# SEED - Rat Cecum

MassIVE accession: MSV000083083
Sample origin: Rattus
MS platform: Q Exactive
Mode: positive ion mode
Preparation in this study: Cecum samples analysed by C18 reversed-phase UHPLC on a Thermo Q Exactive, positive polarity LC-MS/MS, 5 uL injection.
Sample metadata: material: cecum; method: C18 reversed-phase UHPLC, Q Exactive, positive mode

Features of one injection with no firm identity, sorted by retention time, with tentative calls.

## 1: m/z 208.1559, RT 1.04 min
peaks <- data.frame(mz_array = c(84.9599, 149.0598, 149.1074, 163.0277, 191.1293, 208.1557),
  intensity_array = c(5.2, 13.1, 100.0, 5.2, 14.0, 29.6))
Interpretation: Ion C10H18N5+, likely [M+H]+ of C10H17N5; structure open.
Structure candidates for C10H17N5 [M+H]+, most likely first: 2-[4-(pyridin-2-ylamino)butyl]guanidine, NC(N)=NCCCCNc1ccccn1 16%; Cc1cc(N)nc(CCCN=C(N)N)c1 (in silico) 3%; something else 81%
Peak formulas, by exact mass: m/z 208.1557 precursor; m/z 191.1293 C10H15N4+ (NH3 lost); m/z 149.1074 C9H13N2+ (CH5N3 lost)

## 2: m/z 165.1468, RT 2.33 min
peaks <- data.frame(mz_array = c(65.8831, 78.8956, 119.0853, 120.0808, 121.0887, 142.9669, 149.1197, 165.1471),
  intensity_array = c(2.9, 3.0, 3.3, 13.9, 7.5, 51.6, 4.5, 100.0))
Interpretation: No confident match or formula.

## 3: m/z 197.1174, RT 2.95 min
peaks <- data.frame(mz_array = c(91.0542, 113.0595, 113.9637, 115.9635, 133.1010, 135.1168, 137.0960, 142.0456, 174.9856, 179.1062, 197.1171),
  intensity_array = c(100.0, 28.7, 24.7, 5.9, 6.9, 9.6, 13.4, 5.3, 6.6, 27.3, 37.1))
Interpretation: Tentatively Loliolide, CC1(C)CC(O)CC2(C)OC(=O)C=C12 (C11H16O3, [M+H]+).
Structure candidates for C11H16O3 [M+H]+, most likely first: Loliolide, CC1(C)CC(O)CC2(C)OC(=O)C=C12 56%; 9-ethyl-8-hydroxy-4-oxatricyclo[5.2.1.02,6]decan-3-one, CCC1C(O)C2CC1C1C(=O)OCC21 6%; 8-ethyl-8-hydroxy-4-oxatricyclo[5.2.1.02,6]decan-3-one, CCC1(O)CC2CC1C1COC(=O)C21 5%; 8-ethyl-9-hydroxy-4-oxatricyclo[5.2.1.02,6]decan-3-one, CCC1C(O)C2CC1C1COC(=O)C21 5%; something else 28%
Peak formulas, by exact mass: m/z 197.1171 precursor; m/z 179.1062 C11H15O2+ (H2O lost); m/z 137.0960 C9H13O+ (C2H4O2 lost); m/z 135.1168 C10H15+ (CH2O3 lost); m/z 133.1010 C10H13+ (CH2O2 + H2O lost); m/z 113.0595 C6H9O2+ (C5H8O lost); m/z 91.0542 C7H7+ (C4H10O3 lost)

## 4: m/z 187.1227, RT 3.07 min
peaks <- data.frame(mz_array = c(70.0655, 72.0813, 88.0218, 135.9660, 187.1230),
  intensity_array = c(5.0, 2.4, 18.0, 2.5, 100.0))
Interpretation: Ion formula probably C12H15N2+. This scan alone may not settle the call.

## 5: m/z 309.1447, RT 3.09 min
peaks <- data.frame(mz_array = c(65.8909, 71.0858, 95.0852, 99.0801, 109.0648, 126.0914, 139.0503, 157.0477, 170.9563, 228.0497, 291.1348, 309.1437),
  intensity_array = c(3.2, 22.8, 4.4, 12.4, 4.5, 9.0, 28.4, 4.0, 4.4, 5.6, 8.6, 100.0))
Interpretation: Ion C15H21N2O5+, likely [M+H]+ of C15H20N2O5; structure open. This scan alone may not settle the call.
Peak formulas, by exact mass: m/z 309.1437 precursor; m/z 291.1348 C15H19N2O4+ (H2O lost); m/z 139.0503 C6H7N2O2+ (C9H14O3 lost); m/z 126.0914 C7H12NO+ (C8H9NO4 lost); m/z 109.0648 C7H9O+; m/z 99.0801 C6H11O+; m/z 95.0852 C7H11+; m/z 71.0858 C5H11+

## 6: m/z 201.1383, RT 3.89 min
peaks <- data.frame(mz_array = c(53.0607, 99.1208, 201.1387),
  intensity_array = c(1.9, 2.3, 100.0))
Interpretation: Composition C13H17N2+; not identified further. This scan alone may not settle the call.

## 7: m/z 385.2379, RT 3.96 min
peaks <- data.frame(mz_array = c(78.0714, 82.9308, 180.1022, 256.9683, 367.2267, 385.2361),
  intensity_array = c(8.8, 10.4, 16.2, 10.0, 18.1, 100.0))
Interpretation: Composition C24H33O4+; not identified further. This scan alone may not settle the call.

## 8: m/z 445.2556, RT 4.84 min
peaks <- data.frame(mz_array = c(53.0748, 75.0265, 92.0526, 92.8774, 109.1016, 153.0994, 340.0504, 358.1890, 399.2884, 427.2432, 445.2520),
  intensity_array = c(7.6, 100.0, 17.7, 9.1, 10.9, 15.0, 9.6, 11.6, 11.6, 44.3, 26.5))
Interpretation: Ion formula probably C24H38NaO6+. This scan alone may not settle the call.

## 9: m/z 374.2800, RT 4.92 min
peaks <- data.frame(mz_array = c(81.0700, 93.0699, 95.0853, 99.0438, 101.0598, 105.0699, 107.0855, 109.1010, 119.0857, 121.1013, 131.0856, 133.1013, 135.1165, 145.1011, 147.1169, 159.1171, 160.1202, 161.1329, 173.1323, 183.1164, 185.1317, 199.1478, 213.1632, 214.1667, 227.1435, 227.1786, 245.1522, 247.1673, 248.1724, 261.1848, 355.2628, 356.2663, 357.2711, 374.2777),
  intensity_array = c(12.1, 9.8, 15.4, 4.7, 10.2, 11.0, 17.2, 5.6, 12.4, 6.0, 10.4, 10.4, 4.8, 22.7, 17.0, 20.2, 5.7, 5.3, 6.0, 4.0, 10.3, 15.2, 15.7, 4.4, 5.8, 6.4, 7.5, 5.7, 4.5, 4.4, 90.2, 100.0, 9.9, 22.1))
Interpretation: Low-mass fragments fit 173.1323 C13H17+, 161.1329 C12H17+, 159.1171 C12H15+, 147.1169 C11H15+, 145.1011 C11H13+, 133.1013 C10H13+, 131.0856 C10H11+, 121.1013 C9H13+, 119.0857 C9H11+, 109.1010 C8H13+, 107.0855 C8H11+, 105.0699 C8H9+, 101.0598 C5H9O2+, 95.0853 C7H11+, 93.0699 C7H9+, 81.0700 C6H9+.

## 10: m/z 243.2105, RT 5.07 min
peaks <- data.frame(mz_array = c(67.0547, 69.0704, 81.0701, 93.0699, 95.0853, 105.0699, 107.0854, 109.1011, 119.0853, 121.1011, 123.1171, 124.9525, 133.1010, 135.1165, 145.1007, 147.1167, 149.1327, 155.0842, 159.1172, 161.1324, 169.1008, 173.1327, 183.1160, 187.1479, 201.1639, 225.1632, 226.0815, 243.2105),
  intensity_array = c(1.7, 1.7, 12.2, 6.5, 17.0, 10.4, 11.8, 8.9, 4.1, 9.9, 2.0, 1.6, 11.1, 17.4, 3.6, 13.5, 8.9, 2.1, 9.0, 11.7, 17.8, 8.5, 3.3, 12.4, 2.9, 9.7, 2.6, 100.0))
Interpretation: Composition C18H27+; not identified further.
Peak formulas, by exact mass: m/z 243.2105 precursor; m/z 201.1639 C15H21+ (C3H6 lost); m/z 187.1479 C14H19+ (C4H8 lost); m/z 173.1327 C13H17+ (C5H10 lost); m/z 161.1324 C12H17+ (C6H10 lost); m/z 159.1172 C12H15+ (C6H12 lost); m/z 149.1327 C11H17+ (C7H10 lost); m/z 147.1167 C11H15+ (C7H12 lost); m/z 145.1007 C11H13+ (C7H14 lost); m/z 135.1165 C10H15+ (C8H12 lost); m/z 133.1010 C10H13+ (C8H14 lost); m/z 123.1171 C9H15+ (C9H12 lost); m/z 121.1011 C9H13+ (C9H14 lost); m/z 119.0853 C9H11+ (C9H16 lost); m/z 109.1011 C8H13+ (C10H14 lost); m/z 107.0854 C8H11+ (C10H16 lost); m/z 105.0699 C8H9+ (C10H18 lost); m/z 95.0853 C7H11+ (C11H16 lost); m/z 93.0699 C7H9+ (C11H18 lost); m/z 81.0701 C6H9+ (C12H18 lost); m/z 69.0704 C5H9+ (C13H18 lost); m/z 67.0547 C5H7+ (C13H20 lost)

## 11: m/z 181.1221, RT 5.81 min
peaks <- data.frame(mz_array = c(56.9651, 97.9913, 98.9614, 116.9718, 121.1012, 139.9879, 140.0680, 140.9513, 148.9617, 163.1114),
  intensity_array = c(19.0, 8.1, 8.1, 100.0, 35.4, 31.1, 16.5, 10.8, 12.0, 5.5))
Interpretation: Composition C11H17O2+; not identified further. Some main peaks are unassigned, so the spectrum may be mixed.

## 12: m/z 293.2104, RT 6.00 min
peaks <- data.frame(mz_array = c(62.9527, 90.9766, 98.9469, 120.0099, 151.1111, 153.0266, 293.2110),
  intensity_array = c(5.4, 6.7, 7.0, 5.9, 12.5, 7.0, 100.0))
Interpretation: Composition C18H29O3+; not identified further. This scan alone may not settle the call.
